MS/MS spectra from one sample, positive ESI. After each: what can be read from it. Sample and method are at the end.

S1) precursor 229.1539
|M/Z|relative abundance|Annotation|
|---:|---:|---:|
|70.0655|100|C4H8N+ (loss of C7H13NO3)|
|130.9658|7||
|148.9764|15||
|183.1488|4||
|229.1541|30|C11H21N2O3+ (precursor)|
Interpretation: [M+H]+ of C11H20N2O3; a weak lead is Pro-ile, CCC(C)C(NC(=O)C1CCCN1)C(=O)O or something close to it. Likely class: Carboxylic acids and derivatives. It comes off at 3.8 min.
Possible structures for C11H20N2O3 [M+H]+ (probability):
  Pro-ile, CCC(C)C(NC(=O)C1CCCN1)C(=O)O 49%
  other 51%

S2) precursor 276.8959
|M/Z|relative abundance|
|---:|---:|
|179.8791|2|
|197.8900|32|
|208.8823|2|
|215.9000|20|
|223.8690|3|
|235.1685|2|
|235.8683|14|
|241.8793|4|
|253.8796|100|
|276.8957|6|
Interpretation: Reads as inorganic or metal-containing ion. It comes off at 6.6 min.

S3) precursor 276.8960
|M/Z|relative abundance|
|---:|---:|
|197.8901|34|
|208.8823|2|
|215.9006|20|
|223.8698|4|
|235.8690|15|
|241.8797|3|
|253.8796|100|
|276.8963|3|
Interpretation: Reads as inorganic or metal-containing ion. It comes off at 7.5 min.

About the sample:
Organism: Olleya marilimosa
Acquired on: Q Exactive Plus
Preparation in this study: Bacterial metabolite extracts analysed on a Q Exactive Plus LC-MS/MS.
Material: bacterial metabolite extract
Setting: Wadden Sea isolate
Study: microbeMASST submission MPI Bremen
Repository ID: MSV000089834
